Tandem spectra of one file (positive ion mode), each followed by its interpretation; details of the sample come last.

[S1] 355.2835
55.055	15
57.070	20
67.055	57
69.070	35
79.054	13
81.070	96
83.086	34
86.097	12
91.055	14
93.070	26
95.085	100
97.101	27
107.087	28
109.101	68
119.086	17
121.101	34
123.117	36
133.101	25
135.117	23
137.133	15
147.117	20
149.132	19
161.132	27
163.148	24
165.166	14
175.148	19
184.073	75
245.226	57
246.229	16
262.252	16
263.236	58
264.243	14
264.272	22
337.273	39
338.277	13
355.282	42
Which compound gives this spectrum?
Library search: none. Formula: undetermined. Neutral losses: H2O to 337.273. By mass alone: 149.132 C11H17+, 147.117 C11H15+, 137.133 C10H17+, 135.117 C10H15+, 133.101 C10H13+, 123.117 C9H15+, 121.101 C9H13+, 119.086 C9H11+, 109.101 C8H13+, 107.087 C8H11+, 97.101 C7H13+, 95.085 C7H11+, 93.070 C7H9+, 91.055 C7H7+, 86.097 C5H12N+, 83.086 C6H11+, 81.070 C6H9+, 79.054 C6H7+, 69.070 C5H9+, 67.055 C5H7+, 57.070 C4H9+, 55.055 C4H7+. It comes off at 280 s.

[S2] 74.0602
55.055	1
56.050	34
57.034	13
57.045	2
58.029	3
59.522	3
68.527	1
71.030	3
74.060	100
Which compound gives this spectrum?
Ion C3H8NO+, likely [M+H]+ of C3H7NO; structure open. (p = 0.90). It comes off at 283 s.
Chance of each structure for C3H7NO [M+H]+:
- Aminoacetone, CC(=O)CN (32%)
- other (68%)
Peaks:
- 56.050: C3H6N+ loss of H2O
- 57.034: C3H5O+ loss of NH3
- 58.029: C2H4NO+ loss of CH4
- 74.060: precursor

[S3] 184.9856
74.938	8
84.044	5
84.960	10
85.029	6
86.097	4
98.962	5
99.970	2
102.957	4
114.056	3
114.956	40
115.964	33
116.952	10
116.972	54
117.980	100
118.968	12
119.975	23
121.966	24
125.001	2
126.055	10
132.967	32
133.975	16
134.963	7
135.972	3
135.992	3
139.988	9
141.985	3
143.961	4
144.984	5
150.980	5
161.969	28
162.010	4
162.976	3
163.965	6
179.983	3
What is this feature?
Reads as inorganic or metal-containing ion. (p = 0.80). It comes off at 285 s.

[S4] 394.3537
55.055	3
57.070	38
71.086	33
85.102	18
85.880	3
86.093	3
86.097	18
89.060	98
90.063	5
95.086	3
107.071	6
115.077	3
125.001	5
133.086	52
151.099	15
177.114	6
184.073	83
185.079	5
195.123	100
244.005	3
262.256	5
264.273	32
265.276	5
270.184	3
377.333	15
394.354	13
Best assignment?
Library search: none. Formula: undetermined. By mass alone: 89.060 C4H9O2+, 86.097 C5H12N+, 85.102 C6H13+, 71.086 C5H11+, 57.070 C4H9+. Commonly read as 89.060 (polyethylene glycol unit), though other structures fit. It comes off at 285 s.

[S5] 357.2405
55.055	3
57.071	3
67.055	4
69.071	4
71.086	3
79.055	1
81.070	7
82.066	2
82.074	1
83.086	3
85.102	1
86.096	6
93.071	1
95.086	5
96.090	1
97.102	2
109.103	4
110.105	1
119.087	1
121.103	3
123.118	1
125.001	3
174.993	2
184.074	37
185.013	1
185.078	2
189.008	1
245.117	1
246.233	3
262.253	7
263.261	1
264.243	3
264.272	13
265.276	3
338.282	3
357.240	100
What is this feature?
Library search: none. Formula: undetermined. By mass alone: 109.103 C8H13+, 97.102 C7H13+, 95.086 C7H11+, 86.096 C5H12N+, 83.086 C6H11+, 82.066 C5H8N+, 81.070 C6H9+, 71.086 C5H11+, 69.071 C5H9+, 67.055 C5H7+, 57.071 C4H9+, 55.055 C4H7+. It comes off at 286 s.

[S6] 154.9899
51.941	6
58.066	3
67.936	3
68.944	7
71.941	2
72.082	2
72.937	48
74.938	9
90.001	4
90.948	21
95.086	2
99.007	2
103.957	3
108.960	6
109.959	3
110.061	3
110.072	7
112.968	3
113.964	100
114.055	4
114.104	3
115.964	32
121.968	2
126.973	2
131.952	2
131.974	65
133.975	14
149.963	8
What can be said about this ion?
Reads as inorganic or metal-containing ion. (p = 0.80). It comes off at 288 s.

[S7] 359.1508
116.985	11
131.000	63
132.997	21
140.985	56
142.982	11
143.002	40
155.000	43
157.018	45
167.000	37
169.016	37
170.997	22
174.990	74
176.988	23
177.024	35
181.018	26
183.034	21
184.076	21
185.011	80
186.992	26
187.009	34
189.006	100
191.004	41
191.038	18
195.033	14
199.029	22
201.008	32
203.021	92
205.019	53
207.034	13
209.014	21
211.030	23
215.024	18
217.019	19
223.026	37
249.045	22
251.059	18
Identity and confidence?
Reads as metal adduct ion. (p = 0.81). It comes off at 288 s.

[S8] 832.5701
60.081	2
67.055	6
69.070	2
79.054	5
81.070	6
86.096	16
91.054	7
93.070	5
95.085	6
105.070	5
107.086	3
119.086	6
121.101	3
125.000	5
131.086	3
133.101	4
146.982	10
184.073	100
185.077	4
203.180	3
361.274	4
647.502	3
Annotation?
Ion C44H83NO11P+, likely [M+H]+ of C44H82NO11P; structure open. Likely class: Glycerophospholipids. (p = 0.76). It comes off at 290 s.
Chance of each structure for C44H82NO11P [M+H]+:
- p-isopgf2-pc, CCCCCCCCCCCCCCCC(=O)OCC(COP(=O)([O-])OCC[N+](C)(C)C)OC(=O)CCCC=CCC1C(O)CC(O)C1C=CC(O)CCCCC (23%)
- CCCCCCCCCCCCCCCCOCC(COP(=O)([O-])OCC[N+](C)(C)C)OC(=O)CCCC=CCC1C2CC(OO2)C1C=CC(CCCCC)OO (5%)
- CCC=CCC(O)C=CC1OC(O)CC(O)C1CC=CCCCC(=O)OC(COCCCCCCCCCCCCCCCC)COP(=O)([O-])OCC[N+](C)(C)C (5%)
- CCCCCCCCCCCCCCC=COC(COC(=O)CCCCC(=O)CC1C(O)CC(O)C1C=CC(O)CCCCC)COP(=O)([O-])OCC[N+](C)(C)C (4%)
- CCCCCCCCCCCCCCC=COCC(COP(=O)([O-])OCC[N+](C)(C)C)OC(=O)CCCC=CCC1C(O)CC(O)OC1C=CC(O)CCCCC (4%)
- other (59%)
Peaks:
- 67.055: C5H7+
- 79.054: C6H7+
- 81.070: C6H9+
- 86.096: C5H12N+
- 91.054: C7H7+
- 93.070: C7H9+
- 95.085: C7H11+
- 105.070: C8H9+
- 119.086: C9H11+
- 125.000: C2H6O4P+
- 184.073: C5H15NO4P+
- 361.274: C23H37O3+

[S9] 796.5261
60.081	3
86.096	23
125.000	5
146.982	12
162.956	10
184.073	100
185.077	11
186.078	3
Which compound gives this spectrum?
Tentative composition C45H76NNaO7P+. This ion alone may not settle the call. (p = 0.53). It comes off at 291 s.
Peaks:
- 86.096: C5H12N+
- 146.982: C2H5NaO4P+

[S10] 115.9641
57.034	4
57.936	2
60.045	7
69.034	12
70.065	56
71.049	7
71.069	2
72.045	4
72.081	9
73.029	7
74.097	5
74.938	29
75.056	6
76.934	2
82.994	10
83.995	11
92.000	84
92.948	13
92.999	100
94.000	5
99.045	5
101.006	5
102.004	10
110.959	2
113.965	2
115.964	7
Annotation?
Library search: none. Formula: undetermined. It comes off at 293 s.

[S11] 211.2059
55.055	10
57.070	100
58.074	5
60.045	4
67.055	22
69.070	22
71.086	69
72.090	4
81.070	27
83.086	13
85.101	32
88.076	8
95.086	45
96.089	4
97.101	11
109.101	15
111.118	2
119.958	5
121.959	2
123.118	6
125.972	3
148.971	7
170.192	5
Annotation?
Tentatively Myristic acid, CCCCCCCCCCCCCC(=O)O or a related isomer (C14H28O2, [M+H-H2O]+). Likely class: Fatty Acyls. (p = 0.59). It comes off at 296 s.
Chance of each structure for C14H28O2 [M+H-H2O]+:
- Myristic acid, CCCCCCCCCCCCCC(=O)O (59%)
- 2-hydroxytetradecan-5-one, CCCCCCCCCC(=O)CCC(C)O (8%)
- 1-hydroxytetradecan-4-one, CCCCCCCCCCC(=O)CCCO (5%)
- other (28%)
Peaks:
- 55.055: C4H7+ loss of C10H20O
- 57.070: C4H9+ loss of C10H18O
- 67.055: C5H7+ loss of C9H20O
- 69.070: C5H9+ loss of C9H18O
- 71.086: C5H11+ loss of C9H16O
- 81.070: C6H9+ loss of C8H18O
- 83.086: C6H11+ loss of C8H16O
- 85.101: C6H13+ loss of C8H14O
- 95.086: C7H11+ loss of C7H16O
- 97.101: C7H13+ loss of C7H14O
- 109.101: C8H13+ loss of C6H14O

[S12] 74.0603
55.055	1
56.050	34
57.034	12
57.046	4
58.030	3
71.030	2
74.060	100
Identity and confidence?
Ion C3H8NO+, likely [M+H]+ of C3H7NO; structure open. (p = 0.95). It comes off at 299 s.
Chance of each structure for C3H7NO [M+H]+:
- Aminoacetone, CC(=O)CN (42%)
- Acetone oxime, CC(C)=NO (6%)
- N-Methylacetamide, CNC(C)=O (3%)
- 3-Aminopropanal, NCCC=O (3%)
- other (46%)
Peaks:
- 56.050: C3H6N+ loss of H2O
- 57.034: C3H5O+ loss of NH3
- 58.030: C2H4NO+ loss of CH4
- 74.060: precursor

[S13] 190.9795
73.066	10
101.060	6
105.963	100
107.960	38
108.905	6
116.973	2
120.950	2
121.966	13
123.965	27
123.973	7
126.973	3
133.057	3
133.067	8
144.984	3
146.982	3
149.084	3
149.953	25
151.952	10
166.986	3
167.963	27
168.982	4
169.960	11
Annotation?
Reads as inorganic or metal-containing ion. (p = 0.80). It comes off at 299 s.

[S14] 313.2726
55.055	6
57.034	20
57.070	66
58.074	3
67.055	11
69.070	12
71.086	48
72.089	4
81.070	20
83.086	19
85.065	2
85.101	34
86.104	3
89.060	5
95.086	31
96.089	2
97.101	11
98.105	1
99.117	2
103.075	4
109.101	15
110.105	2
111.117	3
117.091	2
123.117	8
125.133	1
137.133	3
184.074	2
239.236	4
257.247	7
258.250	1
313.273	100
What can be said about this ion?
Tentative composition C19H37O3+. This scan alone may not settle the call. (p = 0.51). It comes off at 301 s.
Peaks:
- 55.055: C4H7+
- 57.034: C3H5O+
- 57.070: C4H9+
- 67.055: C5H7+
- 69.070: C5H9+
- 71.086: C5H11+
- 81.070: C6H9+
- 83.086: C6H11+
- 85.101: C6H13+
- 95.086: C7H11+
- 97.101: C7H13+
- 103.075: C5H11O2+
- 109.101: C8H13+
- 111.117: C8H15+
- 123.117: C9H15+ loss of C10H22O3
- 137.133: C10H17+ loss of C9H20O3
- 239.236: C16H31O+ loss of C3H6O2
- 257.247: C16H33O2+ loss of C3H4O
- 313.273: precursor

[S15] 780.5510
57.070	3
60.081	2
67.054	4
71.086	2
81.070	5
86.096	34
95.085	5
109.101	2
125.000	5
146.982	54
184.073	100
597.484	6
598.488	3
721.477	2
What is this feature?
Tentatively the lipid PC 36:5 (C44H78NO8P, [M+H]+). (p = 0.68). It comes off at 303 s.
Peaks:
- 81.070: C6H9+
- 86.096: C5H12N+
- 95.085: C7H11+
- 125.000: C2H6O4P+
- 184.073: C5H15NO4P+

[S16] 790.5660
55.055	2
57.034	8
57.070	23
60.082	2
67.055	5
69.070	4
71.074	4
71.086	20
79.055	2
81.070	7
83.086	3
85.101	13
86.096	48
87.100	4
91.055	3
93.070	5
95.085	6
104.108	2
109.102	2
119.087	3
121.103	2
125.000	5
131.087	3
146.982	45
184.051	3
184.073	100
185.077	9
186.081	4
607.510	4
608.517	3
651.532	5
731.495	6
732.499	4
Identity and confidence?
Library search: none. Formula: undetermined. By mass alone: 95.085 C7H11+, 86.096 C5H12N+, 85.101 C6H13+, 81.070 C6H9+, 71.086 C5H11+, 67.055 C5H7+, 57.070 C4H9+, 57.034 C3H5O+. It comes off at 303 s.

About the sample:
Organism: Mus musculus
Mass spectrometer: Q-Exactive
Preparation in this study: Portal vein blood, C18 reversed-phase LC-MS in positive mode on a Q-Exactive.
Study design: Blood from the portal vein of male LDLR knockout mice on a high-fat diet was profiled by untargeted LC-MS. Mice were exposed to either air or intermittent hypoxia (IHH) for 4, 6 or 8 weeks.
Sample: method: C18 reversed-phase, positive mode, Q-Exactive; medium: high-fat diet; material: portal vein blood; genotype: LDLR knockout; treatment: intermittent hypoxia (IHH); time: 6 weeks; latitude and longitude as deposited: 32.84 N, 117.26 W
Study: Mouse Blood Metabolites
